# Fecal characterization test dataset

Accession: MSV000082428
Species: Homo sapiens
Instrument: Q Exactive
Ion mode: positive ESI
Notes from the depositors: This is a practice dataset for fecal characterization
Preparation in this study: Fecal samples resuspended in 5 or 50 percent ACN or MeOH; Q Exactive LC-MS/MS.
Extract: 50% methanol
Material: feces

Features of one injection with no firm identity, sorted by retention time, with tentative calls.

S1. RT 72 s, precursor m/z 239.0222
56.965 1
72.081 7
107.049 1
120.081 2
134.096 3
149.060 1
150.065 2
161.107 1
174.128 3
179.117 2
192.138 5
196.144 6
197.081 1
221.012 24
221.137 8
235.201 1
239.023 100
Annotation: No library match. No formula scored well. Neutral losses: H2O to 221.012.

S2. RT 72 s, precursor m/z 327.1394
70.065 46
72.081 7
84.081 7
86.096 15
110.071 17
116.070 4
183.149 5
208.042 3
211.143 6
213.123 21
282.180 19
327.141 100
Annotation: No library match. No formula scored well. Fragments with one fitting formula: 116.070 C5H10NO2+, 110.071 C5H8N3+, 86.096 C5H12N+, 84.081 C5H10N+, 72.081 C4H10N+, 70.065 C4H8N+. Often a marker: 110.071 (histidine immonium), 86.096 (leucine or isoleucine immonium), 84.081 (lysine or pipecolate immonium); isomers are possible.

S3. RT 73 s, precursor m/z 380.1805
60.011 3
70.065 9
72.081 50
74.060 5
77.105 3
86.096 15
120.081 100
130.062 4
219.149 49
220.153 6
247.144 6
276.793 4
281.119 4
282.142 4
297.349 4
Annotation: Assigned ions: 219.149 C13H19N2O+, 120.081 C8H10N+, 72.081 C4H10N+. [M+H]+ of C18H25N3O6; a weak lead is Val-Phe-Asp, CC(C)C(N)C(=O)NC(Cc1ccccc1)C(=O)NC(CC(=O)O)C(=O)O or something close to it. Class: Polypeptides. Confidence 0.62.
Chance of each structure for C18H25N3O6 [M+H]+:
- Val-Phe-Asp, CC(C)C(N)C(=O)NC(Cc1ccccc1)C(=O)NC(CC(=O)O)C(=O)O: 62%
- none of these: 38%

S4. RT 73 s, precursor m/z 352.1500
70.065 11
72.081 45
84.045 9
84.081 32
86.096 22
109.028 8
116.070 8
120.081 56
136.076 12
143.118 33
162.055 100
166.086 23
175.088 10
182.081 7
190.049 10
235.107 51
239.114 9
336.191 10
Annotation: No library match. Formula candidates: C16H22N3O6+ (score 0.64, explains 89%). Fragments with one fitting formula: 143.118 C7H15N2O+, 136.076 C8H10NO+, 120.081 C8H10N+, 86.096 C5H12N+, 84.081 C5H10N+, 84.045 C4H6NO+, 72.081 C4H10N+, 70.065 C4H8N+. Often a marker: 120.081 (phenylalanine immonium), 86.096 (leucine or isoleucine immonium), 84.081 (lysine or pipecolate immonium); isomers are possible.

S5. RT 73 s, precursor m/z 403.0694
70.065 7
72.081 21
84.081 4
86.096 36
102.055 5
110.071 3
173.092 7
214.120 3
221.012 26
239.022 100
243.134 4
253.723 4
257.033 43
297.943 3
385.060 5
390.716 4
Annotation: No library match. Formula candidates: C17H15N4O6S+ (score 0.32, explains 83%). Fragments with one fitting formula: 173.092 C7H13N2O3+, 86.096 C5H12N+, 72.081 C4H10N+, 70.065 C4H8N+. Often a marker: 86.096 (leucine or isoleucine immonium); isomers are possible.

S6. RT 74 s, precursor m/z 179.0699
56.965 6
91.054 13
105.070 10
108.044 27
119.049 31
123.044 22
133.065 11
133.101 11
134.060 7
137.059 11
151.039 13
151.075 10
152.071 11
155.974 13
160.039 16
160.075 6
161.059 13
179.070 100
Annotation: Ion C10H11O3+, likely [M+H]+ of C10H10O3; structure open. Confidence 0.72.
Chance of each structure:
- Coniferyl aldehyde, COc1cc(C=CC=O)ccc1O as [M+H]+: 7%
- 3-(3-hydroxy-4-methoxyphenyl)prop-2-enal, COc1ccc(C=CC=O)cc1O as [M+H]+: 4%
- 3-(3,4-dihydroxyphenyl)-2-methylpropanoic acid, CC(Cc1ccc(O)c(O)c1)C(=O)O as [M+H-H2O]+: 3%
- none of these: 86%

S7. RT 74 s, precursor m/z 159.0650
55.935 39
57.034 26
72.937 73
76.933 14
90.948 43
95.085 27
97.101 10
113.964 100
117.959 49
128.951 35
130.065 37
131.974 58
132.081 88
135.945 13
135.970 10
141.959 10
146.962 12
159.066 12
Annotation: Ion formula probably C7H11O4+. The call may need more than this one scan. Much of the strong signal is not assigned to this ion.

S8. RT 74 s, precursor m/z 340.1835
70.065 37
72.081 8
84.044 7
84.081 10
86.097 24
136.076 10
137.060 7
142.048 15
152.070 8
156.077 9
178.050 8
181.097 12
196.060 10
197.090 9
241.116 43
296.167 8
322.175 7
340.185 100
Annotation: Ion formula probably C14H27N3NaO5+. Confidence 0.61.
Chance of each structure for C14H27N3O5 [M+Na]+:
- Leu-Val-Ser, CC(C)CC(N)C(=O)NC(C(=O)NC(CO)C(=O)O)C(C)C: 7%
- Val-Leu-Ser, CC(C)CC(NC(=O)C(N)C(C)C)C(=O)NC(CO)C(=O)O: 5%
- Leu-Ser-Val, CC(C)CC(N)C(=O)NC(CO)C(=O)NC(C(=O)O)C(C)C: 5%
- none of these: 83%

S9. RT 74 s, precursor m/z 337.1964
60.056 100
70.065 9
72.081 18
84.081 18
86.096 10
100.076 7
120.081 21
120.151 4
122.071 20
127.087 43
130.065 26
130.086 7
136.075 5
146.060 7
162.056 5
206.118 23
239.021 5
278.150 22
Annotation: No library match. No formula scored well. Fragments with one fitting formula: 130.065 C9H8N+, 127.087 C6H11N2O+, 122.071 C6H8N3+, 120.081 C8H10N+, 86.096 C5H12N+, 84.081 C5H10N+, 72.081 C4H10N+, 70.065 C4H8N+. Often a marker: 130.065 (indole methylene), 120.081 (phenylalanine immonium), 84.081 (lysine or pipecolate immonium); isomers are possible.

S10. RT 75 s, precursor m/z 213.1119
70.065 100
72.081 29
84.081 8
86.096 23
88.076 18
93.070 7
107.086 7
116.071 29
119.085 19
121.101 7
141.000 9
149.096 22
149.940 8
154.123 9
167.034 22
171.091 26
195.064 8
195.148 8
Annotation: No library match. No formula scored well. Neutral losses: CH2O2 + H2O to 149.096. Fragments with one fitting formula: 171.091 C11H11N2+, 149.096 C10H13O+, 119.085 C9H11+, 93.070 C7H9+, 88.076 C4H10NO+, 84.081 C5H10N+, 72.081 C4H10N+, 70.065 C4H8N+. Often a marker: 70.065 (proline immonium); isomers are possible.

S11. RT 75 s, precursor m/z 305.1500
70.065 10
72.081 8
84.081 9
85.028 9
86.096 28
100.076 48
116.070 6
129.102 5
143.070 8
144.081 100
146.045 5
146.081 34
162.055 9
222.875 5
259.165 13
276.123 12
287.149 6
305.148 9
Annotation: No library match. Formula candidates: C16H21N2O4+ (score 0.18, explains 85%). Fragments with one fitting formula: 146.081 C6H12NO3+, 144.081 C10H10N+, 100.076 C5H10NO+, 86.096 C5H12N+, 85.028 C4H5O2+, 84.081 C5H10N+, 72.081 C4H10N+, 70.065 C4H8N+. Often a marker: 86.096 (leucine or isoleucine immonium); isomers are possible.

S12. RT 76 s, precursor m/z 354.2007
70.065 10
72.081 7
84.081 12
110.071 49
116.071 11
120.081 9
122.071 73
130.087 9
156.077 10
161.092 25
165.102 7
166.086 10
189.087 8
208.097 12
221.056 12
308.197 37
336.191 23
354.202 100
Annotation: Ion C17H28N3O5+, likely [M+H]+ of C17H27N3O5; structure open. Confidence 0.76.

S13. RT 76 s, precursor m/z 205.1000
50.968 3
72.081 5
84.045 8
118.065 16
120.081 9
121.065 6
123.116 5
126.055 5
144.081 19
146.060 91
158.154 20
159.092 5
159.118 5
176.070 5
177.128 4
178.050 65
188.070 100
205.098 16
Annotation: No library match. No formula scored well. Fragments with one fitting formula: 84.045 C4H6NO+.

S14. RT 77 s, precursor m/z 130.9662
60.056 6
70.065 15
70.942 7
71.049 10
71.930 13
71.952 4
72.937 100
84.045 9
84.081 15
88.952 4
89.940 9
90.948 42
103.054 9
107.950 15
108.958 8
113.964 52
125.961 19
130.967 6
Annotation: Likely inorganic or metal-containing ion. Confidence 0.80.

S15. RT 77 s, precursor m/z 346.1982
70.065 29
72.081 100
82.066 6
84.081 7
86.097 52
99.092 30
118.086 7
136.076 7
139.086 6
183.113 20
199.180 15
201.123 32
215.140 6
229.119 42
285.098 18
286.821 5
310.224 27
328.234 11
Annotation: Ion formula probably C15H28N3O6+. This ion alone may not settle the call. Confidence 0.53.

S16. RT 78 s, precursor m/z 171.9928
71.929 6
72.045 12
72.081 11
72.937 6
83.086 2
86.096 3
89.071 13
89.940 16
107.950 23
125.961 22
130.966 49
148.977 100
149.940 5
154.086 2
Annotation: Likely inorganic or metal-containing ion. Confidence 0.80.

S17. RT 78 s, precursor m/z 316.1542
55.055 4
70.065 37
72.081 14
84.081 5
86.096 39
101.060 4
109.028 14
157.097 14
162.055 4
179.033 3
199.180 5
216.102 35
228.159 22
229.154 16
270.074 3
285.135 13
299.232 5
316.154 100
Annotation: Ion formula probably C18H22NO4+. The call may need more than this one scan. Confidence 0.66.

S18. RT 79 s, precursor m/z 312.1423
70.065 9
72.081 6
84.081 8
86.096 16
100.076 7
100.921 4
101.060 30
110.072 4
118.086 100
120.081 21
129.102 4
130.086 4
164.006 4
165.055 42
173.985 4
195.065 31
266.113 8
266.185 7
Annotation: Assigned ions: 195.065 C10H11O4+, 165.055 C9H9O3+, 118.086 C5H12NO2+. Ion formula probably C15H22NO6+. Confidence 0.66.

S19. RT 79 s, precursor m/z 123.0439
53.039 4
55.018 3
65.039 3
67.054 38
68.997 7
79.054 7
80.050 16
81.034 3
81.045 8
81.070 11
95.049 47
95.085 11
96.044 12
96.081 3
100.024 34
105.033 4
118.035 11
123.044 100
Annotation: Ion formula C7H7O2+; adduct and structure open.

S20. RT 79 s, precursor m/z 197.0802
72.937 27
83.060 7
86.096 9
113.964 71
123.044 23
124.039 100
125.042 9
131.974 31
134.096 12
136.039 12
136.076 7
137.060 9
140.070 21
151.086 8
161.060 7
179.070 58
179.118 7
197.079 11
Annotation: Ion formula probably C10H13O4+. A better scan would help confirm this. Much of the strong signal is not assigned to this ion.

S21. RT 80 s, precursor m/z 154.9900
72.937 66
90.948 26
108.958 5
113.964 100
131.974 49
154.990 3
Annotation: Likely inorganic or metal-containing ion. Confidence 0.80.

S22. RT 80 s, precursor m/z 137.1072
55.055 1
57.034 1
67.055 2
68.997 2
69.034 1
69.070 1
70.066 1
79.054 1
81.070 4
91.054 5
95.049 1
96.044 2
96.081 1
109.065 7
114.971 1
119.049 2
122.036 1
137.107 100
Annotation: Ion C8H13N2+, likely [M+H]+ of C8H12N2; structure open.

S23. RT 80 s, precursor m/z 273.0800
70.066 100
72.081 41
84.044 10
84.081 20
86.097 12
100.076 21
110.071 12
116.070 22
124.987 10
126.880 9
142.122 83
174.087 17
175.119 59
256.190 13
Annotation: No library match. No formula scored well. Fragments with one fitting formula: 174.087 C6H12N3O3+, 72.081 C4H10N+, 70.066 C4H8N+. Often a marker: 70.066 (proline immonium); isomers are possible.

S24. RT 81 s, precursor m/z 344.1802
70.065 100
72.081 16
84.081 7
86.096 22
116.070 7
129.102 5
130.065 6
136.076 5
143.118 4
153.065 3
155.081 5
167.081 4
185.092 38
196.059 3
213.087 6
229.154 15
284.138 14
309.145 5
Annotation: Fragment formulas: 185.092 C8H13N2O3+, 70.065 C4H8N+. [M+H]+ of C15H25N3O6; a weak lead is Asp-Pro-Ile, CCC(C)C(NC(=O)C1CCCN1C(=O)C(N)CC(=O)O)C(=O)O or something close to it. Confidence 0.52.
Chance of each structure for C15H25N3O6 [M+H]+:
- Asp-Pro-Ile, CCC(C)C(NC(=O)C1CCCN1C(=O)C(N)CC(=O)O)C(=O)O: 24%
- Asp-Pro-Leu, CC(C)CC(NC(=O)C1CCCN1C(=O)C(N)CC(=O)O)C(=O)O: 16%
- none of these: 60%

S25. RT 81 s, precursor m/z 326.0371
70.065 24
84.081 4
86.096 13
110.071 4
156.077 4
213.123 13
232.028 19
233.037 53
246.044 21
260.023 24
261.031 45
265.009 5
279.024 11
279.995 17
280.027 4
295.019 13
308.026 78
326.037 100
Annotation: Likely Urothion, CSc1c(C(O)CO)sc2nc3nc(N)[nH]c(=O)c3nc12 (C11H11N5O3S2, [M+H]+). Class: Pteridines and derivatives. Confidence 0.77.
Chance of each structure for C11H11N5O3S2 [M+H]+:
- Urothion, CSc1c(C(O)CO)sc2nc3nc(N)[nH]c(=O)c3nc12: 77%
- none of these: 23%
